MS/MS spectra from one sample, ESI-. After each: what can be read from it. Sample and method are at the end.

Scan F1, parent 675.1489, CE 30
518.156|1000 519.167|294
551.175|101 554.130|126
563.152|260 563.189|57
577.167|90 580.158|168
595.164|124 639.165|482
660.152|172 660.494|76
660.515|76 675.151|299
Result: Tentative formulas, best first: C32H32ClO14- 0.10. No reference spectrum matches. Observed at 2.9 min.

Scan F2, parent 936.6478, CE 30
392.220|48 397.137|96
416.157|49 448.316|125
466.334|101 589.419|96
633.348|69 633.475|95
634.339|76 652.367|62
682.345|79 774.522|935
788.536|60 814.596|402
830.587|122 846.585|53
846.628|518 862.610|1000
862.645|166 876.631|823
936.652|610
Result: Losses from the precursor: C2H4O2 to 876.631, C2H2O3 to 862.645. Formula: undetermined. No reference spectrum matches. Observed at 2.4 min.

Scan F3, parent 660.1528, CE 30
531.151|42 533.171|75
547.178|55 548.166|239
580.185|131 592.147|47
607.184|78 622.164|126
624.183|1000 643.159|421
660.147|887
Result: Losses from the precursor: HCl to 624.183, HPO3 to 580.185. Formula: undetermined. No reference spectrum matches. Observed at 2.6 min.

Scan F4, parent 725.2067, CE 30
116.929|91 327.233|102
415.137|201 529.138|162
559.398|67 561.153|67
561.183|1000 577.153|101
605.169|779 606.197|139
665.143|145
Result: Tentative formulas, best first: C36H37O16- 0.42. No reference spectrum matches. Observed at 2.5 min.

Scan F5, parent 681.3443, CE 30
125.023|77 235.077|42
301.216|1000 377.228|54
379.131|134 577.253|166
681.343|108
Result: Tentative formulas, best first: C42H49O8- 0.14. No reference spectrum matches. Observed at 2.4 min.

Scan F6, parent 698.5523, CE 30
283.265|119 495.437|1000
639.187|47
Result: Tentative formulas, best first: C40H76NO8- 0.63. Assuming C40H76NO8-: assigned ions: 495.437 C31H59O4-, 283.265 C18H35O2-. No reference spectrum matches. Observed at 2.4 min.

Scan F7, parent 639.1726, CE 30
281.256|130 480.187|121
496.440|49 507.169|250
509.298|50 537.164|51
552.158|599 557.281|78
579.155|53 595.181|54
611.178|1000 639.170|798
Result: Losses from the precursor: CO to 611.178. Tentative formulas, best first: C25H35O19- 0.51. The first would be C25H36O19 as [M-H]-. Assuming C25H35O19-: peaks explained: 611.178 C24H35O18-, 595.181 C24H35O17-, 579.155 C23H31O17-, 507.169 C21H31O14-. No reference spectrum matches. Observed at 2.5 min.

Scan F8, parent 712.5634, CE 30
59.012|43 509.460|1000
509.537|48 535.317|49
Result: Ion formula probably C41H79NO6P-. Another ion of the same compound would help confirm this. Observed at 2.5 min.

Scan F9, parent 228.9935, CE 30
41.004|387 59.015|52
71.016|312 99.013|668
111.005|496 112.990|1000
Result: By mass alone: 71.016 C3H3O2-, 59.015 C2H3O2-, 41.004 C2HO-. Formula: undetermined. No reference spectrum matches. Observed at 2.5 min.

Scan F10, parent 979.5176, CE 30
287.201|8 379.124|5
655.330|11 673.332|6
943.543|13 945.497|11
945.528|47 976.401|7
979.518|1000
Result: Losses from the precursor: H2S to 945.528, HCl to 943.543. Formula: undetermined. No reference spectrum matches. Observed at 2.5 min.

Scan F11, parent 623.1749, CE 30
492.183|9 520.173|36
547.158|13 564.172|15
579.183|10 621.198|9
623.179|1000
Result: Losses from the precursor: CO2 to 579.183. Tentative formulas, best first: C24H35N2O15S- 0.09. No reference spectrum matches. Observed at 2.6 min.

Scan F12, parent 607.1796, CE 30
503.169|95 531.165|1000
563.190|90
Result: Tentative formulas, best first: C32H31O12- 0.25. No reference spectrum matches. Observed at 2.4 min.

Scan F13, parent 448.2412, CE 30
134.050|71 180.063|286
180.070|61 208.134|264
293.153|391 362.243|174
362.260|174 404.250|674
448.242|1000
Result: Losses from the precursor: CO2 to 404.250, C3H2O3 to 362.243. Tentative formulas, best first: C23H34N3O6- 0.11. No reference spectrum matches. Observed at 2.8 min.

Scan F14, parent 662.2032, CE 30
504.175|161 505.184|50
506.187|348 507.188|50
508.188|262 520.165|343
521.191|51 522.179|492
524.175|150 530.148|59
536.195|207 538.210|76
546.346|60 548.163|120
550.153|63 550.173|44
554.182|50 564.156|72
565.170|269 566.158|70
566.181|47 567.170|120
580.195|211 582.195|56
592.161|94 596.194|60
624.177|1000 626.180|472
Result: Losses from the precursor: 2 H2O to 626.180. Tentative formulas, best first: C31H36NO15- 0.20. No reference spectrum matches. Observed at 2.9 min.

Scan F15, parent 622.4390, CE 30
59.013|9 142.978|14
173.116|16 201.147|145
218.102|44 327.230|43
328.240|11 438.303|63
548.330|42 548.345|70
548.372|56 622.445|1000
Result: By mass alone: 59.013 C2H3O2-. Tentative formulas, best first: C34H60N3O7- 0.11. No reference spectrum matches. Observed at 2.7 min.

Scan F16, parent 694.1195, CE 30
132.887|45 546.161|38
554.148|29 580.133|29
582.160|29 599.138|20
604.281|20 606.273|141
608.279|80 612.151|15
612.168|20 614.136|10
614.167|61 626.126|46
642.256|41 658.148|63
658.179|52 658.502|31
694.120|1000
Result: Losses from the precursor: HCl to 658.148, SO3 to 614.167. Formula: undetermined. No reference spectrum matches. Observed at 2.8 min.

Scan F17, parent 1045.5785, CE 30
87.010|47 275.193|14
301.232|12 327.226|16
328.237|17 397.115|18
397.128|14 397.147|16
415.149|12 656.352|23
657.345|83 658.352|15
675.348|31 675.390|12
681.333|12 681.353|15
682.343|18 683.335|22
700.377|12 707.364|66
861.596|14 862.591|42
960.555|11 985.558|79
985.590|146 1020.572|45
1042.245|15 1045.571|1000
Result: Losses from the precursor: C2H4O2 to 985.558. By mass alone: 87.010 C3H3O3-. Formula: undetermined. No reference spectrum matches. Observed at 2.4 min.

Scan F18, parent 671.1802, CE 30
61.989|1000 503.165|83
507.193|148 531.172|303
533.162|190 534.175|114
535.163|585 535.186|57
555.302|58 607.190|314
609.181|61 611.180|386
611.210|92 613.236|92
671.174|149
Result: Formula: undetermined. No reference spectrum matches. Observed at 2.6 min.

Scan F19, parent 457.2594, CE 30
129.104|51 129.110|76
130.088|51 131.085|51[C10H11-]
147.025|122 283.255|75
283.270|113 369.279|215[C25H37O2- loss of C2O4]
413.267|1000[C26H37O4- loss of CO2] 413.288|364
Result: Ion formula probably C27H37O6-. Observed at 2.9 min.

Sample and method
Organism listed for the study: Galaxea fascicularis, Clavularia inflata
Acquired on: ABI Sciex 6600 TripleTOF
Preparation in this study: Frozen holobiont ground, extracted with methanol/acetonitrile/water (2:2:1), dried, reconstituted in acetonitrile/water; HILIC (BEH Amide) LC-MS/MS on TripleTOF 6600, IDA, positive and negative modes.
Method: HILIC, negative mode
Time: 72 h
Treatment: heat stress (33 °C)
Material: whole coral holobiont
This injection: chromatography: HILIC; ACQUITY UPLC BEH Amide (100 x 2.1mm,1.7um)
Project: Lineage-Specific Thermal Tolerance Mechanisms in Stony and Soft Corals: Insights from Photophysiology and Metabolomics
